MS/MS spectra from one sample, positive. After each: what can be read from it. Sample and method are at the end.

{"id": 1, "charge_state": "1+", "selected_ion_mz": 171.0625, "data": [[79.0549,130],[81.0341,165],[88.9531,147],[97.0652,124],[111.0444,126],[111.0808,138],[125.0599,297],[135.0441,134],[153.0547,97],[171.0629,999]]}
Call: Ion formula probably C6H12NaO4+. A better scan would help confirm this. Elutes at 148 s.

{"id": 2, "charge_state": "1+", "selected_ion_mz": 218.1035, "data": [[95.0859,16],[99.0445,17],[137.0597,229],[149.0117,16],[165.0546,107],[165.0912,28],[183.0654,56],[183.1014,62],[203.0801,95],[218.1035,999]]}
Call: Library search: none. No formula scored well. Low-mass fragments fit 165.0912 C10H13O2+, 99.0445 C5H7O2+. Elutes at 167 s.

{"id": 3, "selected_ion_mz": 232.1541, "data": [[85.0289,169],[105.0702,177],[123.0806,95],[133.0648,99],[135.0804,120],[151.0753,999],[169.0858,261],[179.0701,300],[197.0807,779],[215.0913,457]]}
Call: Likely formula C11H18O4 ([M+NH4]+, ion C11H22NO4+). A better scan would help confirm this. (p = 0.92). Elutes at 137 s.
Peaks: 85.0289 C4H5O2+ (loss of C7H17NO2); 105.0702 C8H9+ (loss of C3H13NO4); 133.0648 C9H9O+ (loss of C2H13NO3); 135.0804 C9H11O+ (loss of C2H11NO3); 151.0753 C9H11O2+ (loss of C2H11NO2); 169.0858 C9H13O3+ (loss of C2H9NO)

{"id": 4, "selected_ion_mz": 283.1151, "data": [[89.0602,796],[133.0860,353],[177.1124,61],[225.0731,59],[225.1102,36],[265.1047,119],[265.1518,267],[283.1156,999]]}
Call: Ion formula probably C12H20NaO6+. (p = 0.65). Elutes at 168 s.
Peaks: 89.0602 C4H9O2+ (loss of C8H11NaO4); 133.0860 C6H13O3+ (loss of C6H7NaO3); 177.1124 C8H17O4+ (loss of C4H3NaO2); 225.0731 C9H14NaO5+ (loss of C3H6O); 225.1102 C10H18NaO4+ (loss of C2H2O2); 265.1047 C12H18NaO5+ (loss of H2O); 283.1156 C12H20NaO6+ (precursor)

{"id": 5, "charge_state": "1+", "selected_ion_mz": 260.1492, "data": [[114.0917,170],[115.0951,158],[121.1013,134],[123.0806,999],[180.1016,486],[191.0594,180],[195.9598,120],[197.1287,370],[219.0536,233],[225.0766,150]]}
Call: Ion formula probably C12H22NO5+. (p = 0.58). Elutes at 127 s.
Peaks: 180.1016 C10H14NO2+ (loss of C2H8O3)

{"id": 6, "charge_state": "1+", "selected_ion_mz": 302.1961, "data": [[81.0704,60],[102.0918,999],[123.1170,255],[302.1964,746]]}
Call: Tentatively CC1(C)CC(OC(=O)CCC(=O)O)CC(C)(C)N1CCO (C15H27NO5, [M+H]+). (p = 0.65). Elutes at 128 s.
Peaks: 81.0704 C6H9+; 102.0918 C5H12NO+; 123.1170 C9H15+ (loss of C6H13NO5); 302.1964 C15H28NO5+ (precursor)
Ranked candidates for C15H27NO5 [M+H]+: CC1(C)CC(OC(=O)CCC(=O)O)CC(C)(C)N1CCO (0.65); CC1(C)CC(O)CC(C)(C)N1CCOC(=O)CCC(=O)O (0.05); CCON1C(C)(C)CC(OC(=O)CCC(=O)O)CC1(C)C (0.04); CC(O)N1C(C)(C)CC(OC(=O)CCC(=O)O)CC1(C)C (0.03); none of these (0.23)

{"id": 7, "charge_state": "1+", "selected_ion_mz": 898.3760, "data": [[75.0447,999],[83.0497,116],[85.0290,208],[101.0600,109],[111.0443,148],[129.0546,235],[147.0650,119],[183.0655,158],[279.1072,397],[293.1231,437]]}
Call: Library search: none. No formula scored well. Low-mass fragments fit 129.0546 C6H9O3+, 111.0443 C6H7O2+, 101.0600 C5H9O2+, 85.0290 C4H5O2+, 83.0497 C5H7O+. Elutes at 127 s.

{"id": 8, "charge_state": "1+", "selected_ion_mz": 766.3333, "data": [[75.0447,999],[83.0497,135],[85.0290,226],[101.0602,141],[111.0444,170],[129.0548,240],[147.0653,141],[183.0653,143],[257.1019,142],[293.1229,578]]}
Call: Likely formula C30H52O21 ([M+NH4]+, ion C30H56NO21+). Class: Organooxygen compounds. Another ion of the same compound would help confirm this. (p = 0.89). Elutes at 122 s.
Peaks: 75.0447 C3H7O2+; 83.0497 C5H7O+; 85.0290 C4H5O2+; 101.0602 C5H9O2+; 111.0444 C6H7O2+; 129.0548 C6H9O3+; 147.0653 C6H11O4+; 183.0653 C9H11O4+; 257.1019 C12H17O6+; 293.1229 C12H21O8+

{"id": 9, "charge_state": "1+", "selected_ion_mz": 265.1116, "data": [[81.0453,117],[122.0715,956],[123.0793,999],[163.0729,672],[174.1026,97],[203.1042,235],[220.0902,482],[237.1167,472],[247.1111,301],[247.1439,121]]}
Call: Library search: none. No formula scored well. Neutral losses: CO to 237.1167, CH3NO to 220.0902. Low-mass fragments fit 174.1026 C10H12N3+, 122.0715 C6H8N3+, 81.0453 C4H5N2+. Elutes at 181 s.

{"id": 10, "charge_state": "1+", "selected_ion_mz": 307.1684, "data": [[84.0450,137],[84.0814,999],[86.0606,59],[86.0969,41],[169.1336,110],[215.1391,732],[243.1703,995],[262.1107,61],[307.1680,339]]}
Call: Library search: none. Ranked ion formulas (unconfirmed): C13H27N2O4S+, score 0.90. Top candidate: [M+H]+ of C13H26N2O4S. Assuming C13H27N2O4S+: assigned ions: 262.1107 C11H20NO4S+, 243.1703 C12H23N2O3+, 215.1391 C10H19N2O3+, 169.1336 C9H17N2O+, 86.0969 C5H12N+, 86.0606 C4H8NO+, 84.0814 C5H10N+, 84.0450 C4H6NO+. Elutes at 154 s.

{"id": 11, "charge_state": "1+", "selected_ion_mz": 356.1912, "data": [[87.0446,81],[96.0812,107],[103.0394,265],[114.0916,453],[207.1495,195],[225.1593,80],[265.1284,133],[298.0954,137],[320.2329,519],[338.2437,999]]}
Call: Ion formula probably C14H30NO9+. The call may need more than this one scan. Elutes at 181 s.

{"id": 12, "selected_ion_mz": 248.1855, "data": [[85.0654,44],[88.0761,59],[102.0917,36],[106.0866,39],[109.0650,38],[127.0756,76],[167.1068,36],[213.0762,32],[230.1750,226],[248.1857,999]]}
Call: Ion formula probably C12H26NO4+. (p = 0.84). Elutes at 157 s.
Peaks: 85.0654 C5H9O+ (loss of C7H17NO3); 88.0761 C4H10NO+ (loss of C8H16O3); 102.0917 C5H12NO+ (loss of C7H14O3); 106.0866 C4H12NO2+ (loss of C8H14O2); 109.0650 C7H9O+ (loss of C5H17NO3); 127.0756 C7H11O2+ (loss of C5H15NO2); 167.1068 C10H15O2+ (loss of C2H11NO2); 230.1750 C12H24NO3+ (loss of H2O); 248.1857 C12H26NO4+ (precursor)

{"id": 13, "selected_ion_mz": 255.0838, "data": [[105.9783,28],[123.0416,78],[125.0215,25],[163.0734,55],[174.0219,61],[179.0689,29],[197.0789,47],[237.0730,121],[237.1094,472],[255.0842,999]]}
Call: Likely formula C10H16O6 ([M+Na]+, ion C10H16NaO6+). Elutes at 131 s.

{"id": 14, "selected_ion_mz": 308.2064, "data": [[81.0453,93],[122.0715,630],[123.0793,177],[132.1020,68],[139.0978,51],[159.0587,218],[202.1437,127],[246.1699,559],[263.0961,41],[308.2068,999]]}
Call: Ion formula probably C14H30NO6+. Elutes at 118 s.

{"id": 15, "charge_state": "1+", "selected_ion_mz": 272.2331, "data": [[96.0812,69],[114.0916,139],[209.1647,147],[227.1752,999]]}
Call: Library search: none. Ranked ion formulas (unconfirmed): C14H30N3O2+, score 0.80. Top candidate: [M+H]+ of C14H29N3O2. Assuming C14H30N3O2+: main product ions: 227.1752 C12H23N2O2+, 209.1647 C12H21N2O+, 114.0916 C6H12NO+, 96.0812 C6H10N+. Neutral losses: C2H7N to 227.1752. Elutes at 159 s.

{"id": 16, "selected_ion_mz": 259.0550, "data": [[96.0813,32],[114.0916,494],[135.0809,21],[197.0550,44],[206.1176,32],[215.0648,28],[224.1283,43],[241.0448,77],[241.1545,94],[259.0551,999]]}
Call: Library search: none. No formula scored well. Neutral losses: H2O to 241.0448. Elutes at 143 s.

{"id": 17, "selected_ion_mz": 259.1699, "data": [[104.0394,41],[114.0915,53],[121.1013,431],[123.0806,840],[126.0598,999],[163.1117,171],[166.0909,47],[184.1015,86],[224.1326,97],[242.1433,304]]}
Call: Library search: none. No formula scored well. Neutral losses: NH3 to 242.1433. Low-mass fragments fit 163.1117 C11H15O+. Elutes at 189 s.

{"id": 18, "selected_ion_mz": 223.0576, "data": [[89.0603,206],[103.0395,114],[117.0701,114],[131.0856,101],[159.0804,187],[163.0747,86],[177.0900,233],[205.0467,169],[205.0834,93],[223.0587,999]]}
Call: Ion formula probably C9H12NaO5+. The call may need more than this one scan. Elutes at 163 s.

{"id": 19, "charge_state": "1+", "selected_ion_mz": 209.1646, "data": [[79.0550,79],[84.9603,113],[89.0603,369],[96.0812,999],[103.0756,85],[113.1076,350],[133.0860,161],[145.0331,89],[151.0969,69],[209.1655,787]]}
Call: Ion formula probably C12H21N2O+. A better scan would help confirm this. (p = 0.80). Elutes at 146 s.
Peaks: 79.0550 C6H7+ (loss of C6H14N2O); 96.0812 C6H10N+ (loss of C6H11NO); 113.1076 C6H13N2+ (loss of C6H8O); 209.1655 C12H21N2O+ (precursor)

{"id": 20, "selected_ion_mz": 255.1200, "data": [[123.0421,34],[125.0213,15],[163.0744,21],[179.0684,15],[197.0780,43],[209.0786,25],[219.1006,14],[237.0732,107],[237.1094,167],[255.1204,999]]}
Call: Ion formula probably C11H20NaO5+. The call may need more than this one scan. (p = 0.67). Elutes at 147 s.
Peaks: 123.0421 C5H8NaO2+ (loss of C6H12O3); 125.0213 C4H6NaO3+ (loss of C7H14O2); 179.0684 C8H12NaO3+ (loss of C3H8O2); 197.0780 C8H14NaO4+ (loss of C3H6O); 209.0786 C9H14NaO4+ (loss of C2H6O); 237.1094 C11H18NaO4+ (loss of H2O); 255.1204 C11H20NaO5+ (precursor)

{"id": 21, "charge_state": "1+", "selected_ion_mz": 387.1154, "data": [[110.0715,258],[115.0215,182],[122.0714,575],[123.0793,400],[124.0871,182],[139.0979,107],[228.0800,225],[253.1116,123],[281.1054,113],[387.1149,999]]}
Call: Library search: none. Ranked ion formulas (unconfirmed): C15H23N4O4S2+, score 0.22. Low-mass fragments fit 139.0979 C6H11N4+, 124.0871 C6H10N3+, 122.0714 C6H8N3+, 110.0715 C5H8N3+. Elutes at 176 s.

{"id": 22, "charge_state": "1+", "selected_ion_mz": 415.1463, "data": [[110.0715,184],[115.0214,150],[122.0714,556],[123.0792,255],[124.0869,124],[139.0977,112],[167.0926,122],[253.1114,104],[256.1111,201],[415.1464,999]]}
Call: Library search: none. No formula scored well. Low-mass fragments fit 139.0977 C6H11N4+, 124.0869 C6H10N3+, 122.0714 C6H8N3+, 110.0715 C5H8N3+. Elutes at 188 s.

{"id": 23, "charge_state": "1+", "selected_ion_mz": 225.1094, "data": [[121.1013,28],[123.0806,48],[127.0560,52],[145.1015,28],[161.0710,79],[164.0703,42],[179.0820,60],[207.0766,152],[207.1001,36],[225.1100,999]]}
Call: Ion formula probably C10H18NaO4+. Another ion of the same compound would help confirm this. Elutes at 185 s.

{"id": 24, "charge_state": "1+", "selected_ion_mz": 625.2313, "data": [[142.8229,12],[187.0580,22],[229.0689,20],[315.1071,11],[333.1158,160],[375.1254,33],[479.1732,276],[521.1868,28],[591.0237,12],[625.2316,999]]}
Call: [M+Na]+ of C24H42O17; a weak lead is CC1OC(OC2C(OC3C(OC4C(O)OC(C)C(O)C4O)OC(C)C(O)C3O)OC(C)C(O)C2O)C(O)C(O)C1O or something close to it. Class: Organooxygen compounds. (p = 0.51). Elutes at 123 s.
Peaks: 187.0580 C6H12NaO5+; 229.0689 C8H14NaO6+; 315.1071 C14H19O8+; 333.1158 C12H22NaO9+; 479.1732 C18H32NaO13+ (loss of C6H10O4); 521.1868 C22H33O14+ (loss of C2H9NaO3); 625.2316 C24H42NaO17+ (precursor)

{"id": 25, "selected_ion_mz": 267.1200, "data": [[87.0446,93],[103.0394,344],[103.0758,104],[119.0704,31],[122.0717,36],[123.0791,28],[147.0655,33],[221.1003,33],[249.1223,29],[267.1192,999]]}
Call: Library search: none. Ranked ion formulas (unconfirmed): C10H15N6O3+, score 0.36. Low-mass fragments fit 147.0655 C6H11O4+, 122.0717 C6H8N3+, 119.0704 C5H11O3+, 103.0758 C5H11O2+, 103.0394 C4H7O3+, 87.0446 C4H7O2+. Elutes at 156 s.

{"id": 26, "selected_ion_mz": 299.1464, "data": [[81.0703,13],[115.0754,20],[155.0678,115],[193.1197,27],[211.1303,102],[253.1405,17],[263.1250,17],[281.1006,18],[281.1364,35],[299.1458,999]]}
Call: Ion formula probably C13H24NaO6+. (p = 0.61). Elutes at 165 s.
Peaks: 81.0703 C6H9+; 115.0754 C6H11O2+ (loss of C7H13NaO4); 155.0678 C6H12NaO3+ (loss of C7H12O3); 193.1197 C10H18NaO2+ (loss of C3H6O4); 211.1303 C10H20NaO3+ (loss of C3H4O3); 281.1364 C13H22NaO5+ (loss of H2O); 299.1458 C13H24NaO6+ (precursor)

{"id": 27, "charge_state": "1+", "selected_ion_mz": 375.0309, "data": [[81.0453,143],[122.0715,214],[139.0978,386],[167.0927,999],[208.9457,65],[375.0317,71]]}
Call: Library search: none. Ranked ion formulas (unconfirmed): C9H13N4NaO9P+, score 0.59; C16H12ClN4O3S+, score 0.18. Top candidate: [M+Na]+ of C9H13N4O9P. Assuming C9H13N4NaO9P+: fragments: 208.9457 C2H3NaO8P+, 167.0927 C7H11N4O+, 139.0978 C6H11N4+, 122.0715 C6H8N3+, 81.0453 C4H5N2+. Elutes at 188 s.

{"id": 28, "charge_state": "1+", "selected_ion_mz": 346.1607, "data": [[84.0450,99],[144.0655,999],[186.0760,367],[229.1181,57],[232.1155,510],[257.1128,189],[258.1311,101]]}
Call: Ion formula probably C14H24N3O7+. (p = 0.51). Elutes at 140 s.
Peaks: 84.0450 C4H6NO+; 144.0655 C6H10NO3+; 186.0760 C8H12NO4+ (loss of C6H12N2O3); 229.1181 C10H17N2O4+ (loss of C4H7NO3); 257.1128 C11H17N2O5+ (loss of C3H7NO2); 258.1311 C7H20N3O7+ (loss of C7H4)

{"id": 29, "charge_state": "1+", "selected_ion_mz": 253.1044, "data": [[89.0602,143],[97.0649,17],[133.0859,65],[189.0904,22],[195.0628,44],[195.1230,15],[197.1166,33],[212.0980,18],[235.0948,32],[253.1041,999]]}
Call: Ion formula probably C11H18NaO5+. (p = 0.60). Elutes at 167 s.
Peaks: 89.0602 C4H9O2+ (loss of C7H9NaO3); 97.0649 C6H9O+ (loss of C5H9NaO4); 133.0859 C6H13O3+ (loss of C5H5NaO2); 195.0628 C8H12NaO4+ (loss of C3H6O); 235.0948 C11H16NaO4+ (loss of H2O); 253.1041 C11H18NaO5+ (precursor)
Ranked candidates for C11H18O5 [M+Na]+: CC1(C)OCC2OC3OC(C)(C)OC3C2O1 (0.15); none of these (0.85)

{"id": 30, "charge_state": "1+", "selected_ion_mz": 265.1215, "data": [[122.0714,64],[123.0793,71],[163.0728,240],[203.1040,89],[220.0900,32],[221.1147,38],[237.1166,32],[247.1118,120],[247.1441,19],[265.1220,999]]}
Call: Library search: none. No formula scored well. Neutral losses: H2O to 247.1118. Low-mass fragments fit 122.0714 C6H8N3+. Elutes at 185 s.

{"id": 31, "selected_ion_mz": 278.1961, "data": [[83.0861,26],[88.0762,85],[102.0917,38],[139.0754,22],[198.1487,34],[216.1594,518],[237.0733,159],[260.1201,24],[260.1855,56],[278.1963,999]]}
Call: Ion formula probably C13H28NO5+. (p = 0.60). Elutes at 133 s.
Peaks: 83.0861 C6H11+ (loss of C7H17NO5); 88.0762 C4H10NO+ (loss of C9H18O4); 102.0917 C5H12NO+ (loss of C8H16O4); 139.0754 C8H11O2+ (loss of C5H17NO3); 198.1487 C11H20NO2+ (loss of C2H8O3); 216.1594 C11H22NO3+ (loss of C2H6O2); 260.1855 C13H26NO4+ (loss of H2O); 278.1963 C13H28NO5+ (precursor)

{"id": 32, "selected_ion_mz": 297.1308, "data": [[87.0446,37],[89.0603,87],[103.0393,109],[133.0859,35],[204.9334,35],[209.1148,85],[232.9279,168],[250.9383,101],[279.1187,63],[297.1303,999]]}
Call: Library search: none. No formula scored well. Low-mass fragments fit 133.0859 C6H13O3+, 103.0393 C4H7O3+, 89.0603 C4H9O2+, 87.0446 C4H7O2+. Elutes at 179 s.

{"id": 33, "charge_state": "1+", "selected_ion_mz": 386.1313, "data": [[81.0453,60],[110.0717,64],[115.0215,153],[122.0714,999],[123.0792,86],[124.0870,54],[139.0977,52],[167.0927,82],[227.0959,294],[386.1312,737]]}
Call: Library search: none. No formula scored well. Low-mass fragments fit 167.0927 C7H11N4O+, 139.0977 C6H11N4+, 124.0870 C6H10N3+, 122.0714 C6H8N3+, 110.0717 C5H8N3+, 81.0453 C4H5N2+. Elutes at 141 s.

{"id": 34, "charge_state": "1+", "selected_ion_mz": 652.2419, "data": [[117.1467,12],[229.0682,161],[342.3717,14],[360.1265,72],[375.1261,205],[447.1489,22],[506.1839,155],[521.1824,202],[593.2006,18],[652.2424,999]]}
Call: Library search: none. Ranked ion formulas (unconfirmed): C31H42NO12S+, score 0.64. Assuming C31H42NO12S+: fragment formulas: 521.1824 C29H29O9+, 506.1839 C25H32NO8S+, 447.1489 C23H27O7S+, 375.1261 C20H23O5S+, 360.1265 C19H22NO4S+, 229.0682 C14H13OS+. Elutes at 149 s.

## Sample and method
Source given for the study: environmental samples
MS platform: Q Exactive
Method: positive mode
Title: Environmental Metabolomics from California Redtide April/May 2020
